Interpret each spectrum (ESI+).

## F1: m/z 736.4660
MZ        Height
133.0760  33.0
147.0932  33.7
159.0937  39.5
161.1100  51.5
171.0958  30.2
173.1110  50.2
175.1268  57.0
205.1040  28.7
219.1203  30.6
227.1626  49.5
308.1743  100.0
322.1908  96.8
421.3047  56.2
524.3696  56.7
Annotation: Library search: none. Formula: undetermined. Small ions: 133.0760 C8H9N2+. It comes off at 2.8 min.

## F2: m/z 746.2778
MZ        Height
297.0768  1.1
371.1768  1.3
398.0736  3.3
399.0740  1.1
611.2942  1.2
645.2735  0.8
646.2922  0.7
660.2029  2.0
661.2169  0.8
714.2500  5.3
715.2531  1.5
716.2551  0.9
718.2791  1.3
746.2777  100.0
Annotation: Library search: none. Formula candidates: C35H44N3O15+ (score 0.09, explains 81%). Precursor loses CH4O to 714.2500. It comes off at 3.1 min.

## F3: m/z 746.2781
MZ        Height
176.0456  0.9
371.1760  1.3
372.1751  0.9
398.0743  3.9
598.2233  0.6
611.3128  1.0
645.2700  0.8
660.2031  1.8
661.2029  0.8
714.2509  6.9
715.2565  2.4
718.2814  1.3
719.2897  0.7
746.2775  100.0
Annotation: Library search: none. Formula: undetermined. Precursor loses CO to 718.2814, CH4O to 714.2509. It comes off at 3.2 min.

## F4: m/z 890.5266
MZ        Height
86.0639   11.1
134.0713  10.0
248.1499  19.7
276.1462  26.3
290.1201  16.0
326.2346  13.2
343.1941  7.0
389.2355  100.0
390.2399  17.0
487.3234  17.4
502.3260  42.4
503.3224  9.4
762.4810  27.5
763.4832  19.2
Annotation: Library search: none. Formula: undetermined. Small ions: 134.0713 C7H8N3+. It comes off at 3.2 min.

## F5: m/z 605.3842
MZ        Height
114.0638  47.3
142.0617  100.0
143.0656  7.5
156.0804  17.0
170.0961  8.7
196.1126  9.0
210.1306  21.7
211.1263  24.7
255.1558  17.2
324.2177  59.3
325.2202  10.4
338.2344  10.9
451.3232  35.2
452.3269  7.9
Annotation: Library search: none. Formula: undetermined. Small ions: 170.0961 C12H12N+, 156.0804 C11H10N+. It comes off at 3.3 min.

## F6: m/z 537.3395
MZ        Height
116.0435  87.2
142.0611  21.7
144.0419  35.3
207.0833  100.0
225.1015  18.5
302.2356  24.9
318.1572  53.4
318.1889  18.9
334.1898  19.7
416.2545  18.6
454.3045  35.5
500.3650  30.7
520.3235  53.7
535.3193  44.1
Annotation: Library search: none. Formula: undetermined. Small ions: 142.0611 C5H8N3O2+. It comes off at 3.4 min.

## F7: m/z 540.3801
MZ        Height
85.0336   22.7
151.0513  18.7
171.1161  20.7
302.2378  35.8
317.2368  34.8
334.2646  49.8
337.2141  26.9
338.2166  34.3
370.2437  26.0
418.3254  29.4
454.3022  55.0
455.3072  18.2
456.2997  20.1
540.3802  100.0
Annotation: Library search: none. Formula: undetermined. It comes off at 3.5 min.

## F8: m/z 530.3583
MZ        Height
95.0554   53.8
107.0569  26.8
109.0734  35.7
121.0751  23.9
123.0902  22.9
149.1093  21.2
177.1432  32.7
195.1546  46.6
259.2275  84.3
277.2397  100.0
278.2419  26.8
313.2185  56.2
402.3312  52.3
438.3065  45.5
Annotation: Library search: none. Formula: undetermined. It comes off at 3.6 min.

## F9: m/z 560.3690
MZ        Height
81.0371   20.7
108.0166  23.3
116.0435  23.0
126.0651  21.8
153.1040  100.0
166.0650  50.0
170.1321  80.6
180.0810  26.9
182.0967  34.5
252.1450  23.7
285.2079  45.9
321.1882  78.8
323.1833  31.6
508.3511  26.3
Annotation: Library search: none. Formula: undetermined. It comes off at 3.6 min.

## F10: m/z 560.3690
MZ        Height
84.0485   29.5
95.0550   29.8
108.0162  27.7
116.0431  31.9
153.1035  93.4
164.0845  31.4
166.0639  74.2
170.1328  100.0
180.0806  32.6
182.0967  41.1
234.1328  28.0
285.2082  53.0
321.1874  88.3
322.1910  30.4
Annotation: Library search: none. Formula: undetermined. It comes off at 3.6 min.

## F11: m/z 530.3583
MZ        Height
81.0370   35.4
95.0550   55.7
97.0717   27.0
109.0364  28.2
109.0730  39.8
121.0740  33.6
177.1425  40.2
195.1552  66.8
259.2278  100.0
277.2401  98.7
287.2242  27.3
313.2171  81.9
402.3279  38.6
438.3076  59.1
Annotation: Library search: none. Formula: undetermined. It comes off at 3.6 min.

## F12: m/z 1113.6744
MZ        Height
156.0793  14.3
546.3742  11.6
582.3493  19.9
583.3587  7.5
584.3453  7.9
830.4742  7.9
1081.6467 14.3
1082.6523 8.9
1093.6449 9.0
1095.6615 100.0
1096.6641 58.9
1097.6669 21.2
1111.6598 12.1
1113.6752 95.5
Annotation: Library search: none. Formula: undetermined. Precursor loses H2O to 1095.6615, CH4O to 1081.6467. It comes off at 3.6 min.

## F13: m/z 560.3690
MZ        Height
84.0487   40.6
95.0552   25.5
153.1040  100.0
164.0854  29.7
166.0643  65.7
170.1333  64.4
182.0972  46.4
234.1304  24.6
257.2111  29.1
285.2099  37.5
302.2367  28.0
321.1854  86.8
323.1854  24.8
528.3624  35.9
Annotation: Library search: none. Formula: undetermined. It comes off at 3.6 min.

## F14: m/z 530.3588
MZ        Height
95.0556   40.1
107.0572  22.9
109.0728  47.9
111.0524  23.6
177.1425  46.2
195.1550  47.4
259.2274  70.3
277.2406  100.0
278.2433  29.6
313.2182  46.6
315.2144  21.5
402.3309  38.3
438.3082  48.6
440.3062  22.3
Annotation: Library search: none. Formula: undetermined. It comes off at 3.7 min.

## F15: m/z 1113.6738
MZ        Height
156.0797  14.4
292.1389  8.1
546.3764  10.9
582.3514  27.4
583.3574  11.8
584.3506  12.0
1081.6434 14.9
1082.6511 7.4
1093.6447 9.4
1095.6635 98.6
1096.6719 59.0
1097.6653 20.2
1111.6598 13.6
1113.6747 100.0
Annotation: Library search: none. Formula: undetermined. Precursor loses H2O to 1095.6635, CH4O to 1081.6434. It comes off at 3.7 min.

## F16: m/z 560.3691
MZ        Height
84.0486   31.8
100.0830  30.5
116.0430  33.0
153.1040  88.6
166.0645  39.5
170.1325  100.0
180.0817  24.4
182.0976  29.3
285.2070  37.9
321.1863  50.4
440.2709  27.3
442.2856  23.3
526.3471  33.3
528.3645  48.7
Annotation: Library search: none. Formula: undetermined. It comes off at 3.7 min.

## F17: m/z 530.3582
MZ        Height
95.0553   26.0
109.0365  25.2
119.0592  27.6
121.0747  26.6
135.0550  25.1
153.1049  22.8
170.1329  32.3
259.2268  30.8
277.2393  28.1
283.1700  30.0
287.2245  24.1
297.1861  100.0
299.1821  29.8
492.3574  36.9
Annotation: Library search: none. Formula: undetermined. It comes off at 3.8 min.

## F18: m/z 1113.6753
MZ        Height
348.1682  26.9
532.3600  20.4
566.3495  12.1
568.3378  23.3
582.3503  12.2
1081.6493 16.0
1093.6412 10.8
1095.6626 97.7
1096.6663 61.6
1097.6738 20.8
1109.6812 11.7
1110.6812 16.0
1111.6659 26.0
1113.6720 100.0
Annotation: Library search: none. Formula: undetermined. Precursor loses H2O to 1095.6626, CH4O to 1081.6493. It comes off at 3.8 min.

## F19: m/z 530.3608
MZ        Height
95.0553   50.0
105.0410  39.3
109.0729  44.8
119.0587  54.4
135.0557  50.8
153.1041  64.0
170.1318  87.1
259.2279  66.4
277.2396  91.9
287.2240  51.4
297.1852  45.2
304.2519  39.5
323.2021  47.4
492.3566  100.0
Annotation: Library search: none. Formula: undetermined. It comes off at 3.8 min.

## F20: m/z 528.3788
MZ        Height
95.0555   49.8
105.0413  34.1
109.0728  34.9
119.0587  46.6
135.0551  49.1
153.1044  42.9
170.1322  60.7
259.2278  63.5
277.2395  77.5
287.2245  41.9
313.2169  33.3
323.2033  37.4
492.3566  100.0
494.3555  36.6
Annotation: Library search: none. Formula: undetermined. Precursor loses 2 H2O to 492.3566. It comes off at 3.8 min.

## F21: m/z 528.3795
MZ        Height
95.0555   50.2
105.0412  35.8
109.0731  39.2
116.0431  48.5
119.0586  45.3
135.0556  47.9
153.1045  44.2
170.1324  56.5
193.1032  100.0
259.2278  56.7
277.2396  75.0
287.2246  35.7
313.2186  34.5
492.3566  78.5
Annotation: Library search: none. Formula: undetermined. Precursor loses 2 H2O to 492.3566. It comes off at 3.9 min.

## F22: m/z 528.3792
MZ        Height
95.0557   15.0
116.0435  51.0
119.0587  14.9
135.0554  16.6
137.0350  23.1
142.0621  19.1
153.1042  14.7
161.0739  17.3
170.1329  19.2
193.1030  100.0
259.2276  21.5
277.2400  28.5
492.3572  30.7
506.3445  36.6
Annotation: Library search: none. Formula: undetermined. Precursor loses 2 H2O to 492.3572. It comes off at 3.9 min.

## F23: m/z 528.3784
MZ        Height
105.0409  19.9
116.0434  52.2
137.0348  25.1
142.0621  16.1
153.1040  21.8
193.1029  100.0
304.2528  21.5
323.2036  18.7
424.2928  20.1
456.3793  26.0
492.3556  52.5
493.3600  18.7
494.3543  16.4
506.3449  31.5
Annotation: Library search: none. Formula: undetermined. Precursor loses 2 H2O to 492.3556. It comes off at 4.0 min.

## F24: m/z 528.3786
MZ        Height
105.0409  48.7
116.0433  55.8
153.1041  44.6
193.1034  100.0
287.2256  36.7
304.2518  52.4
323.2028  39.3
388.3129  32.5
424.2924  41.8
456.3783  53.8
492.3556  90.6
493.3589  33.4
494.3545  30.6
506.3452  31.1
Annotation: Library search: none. Formula: undetermined. Precursor loses 2 H2O to 492.3556. It comes off at 4.0 min.

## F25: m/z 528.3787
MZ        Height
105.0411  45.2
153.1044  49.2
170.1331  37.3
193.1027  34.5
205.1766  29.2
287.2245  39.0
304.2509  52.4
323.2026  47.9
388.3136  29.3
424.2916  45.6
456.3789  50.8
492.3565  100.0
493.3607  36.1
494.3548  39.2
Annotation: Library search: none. Formula: undetermined. Precursor loses 2 H2O to 492.3565. It comes off at 4.1 min.

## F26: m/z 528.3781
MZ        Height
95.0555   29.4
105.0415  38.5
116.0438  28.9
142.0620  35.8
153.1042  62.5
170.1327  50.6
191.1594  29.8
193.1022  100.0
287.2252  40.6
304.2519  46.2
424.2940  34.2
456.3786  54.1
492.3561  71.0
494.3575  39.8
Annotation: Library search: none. Formula: undetermined. Precursor loses 2 H2O to 492.3561. It comes off at 4.1 min.

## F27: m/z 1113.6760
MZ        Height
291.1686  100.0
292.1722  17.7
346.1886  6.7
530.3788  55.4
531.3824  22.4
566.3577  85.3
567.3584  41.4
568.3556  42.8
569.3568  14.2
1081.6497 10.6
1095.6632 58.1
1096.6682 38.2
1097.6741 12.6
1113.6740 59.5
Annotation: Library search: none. Formula: undetermined. Precursor loses H2O to 1095.6632, CH4O to 1081.6497. It comes off at 4.1 min.

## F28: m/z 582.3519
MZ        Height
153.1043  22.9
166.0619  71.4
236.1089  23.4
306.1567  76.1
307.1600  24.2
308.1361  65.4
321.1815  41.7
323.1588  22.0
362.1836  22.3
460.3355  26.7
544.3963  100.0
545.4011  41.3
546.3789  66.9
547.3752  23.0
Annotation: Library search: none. Formula: undetermined. It comes off at 4.2 min.

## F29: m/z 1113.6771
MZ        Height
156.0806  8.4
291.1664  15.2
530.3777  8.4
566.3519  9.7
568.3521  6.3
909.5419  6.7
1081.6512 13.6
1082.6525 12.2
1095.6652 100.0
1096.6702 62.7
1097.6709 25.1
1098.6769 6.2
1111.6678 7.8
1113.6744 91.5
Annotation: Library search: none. Formula: undetermined. Precursor loses H2O to 1095.6652, CH4O to 1081.6512. Small ions: 156.0806 C11H10N+. It comes off at 4.2 min.

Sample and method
Organism or sample type: Moorena bouillonii
Mass spectrometer: impact HD
Material: cyanobacterial biomass
Shrimp association: nonshrimp
Setting: Guam
Latitude and longitude as deposited: 13.44 N, 144.64 E
Extract: dichloromethane-methanol (2:1)
Study: Moorena bouillonii extracts
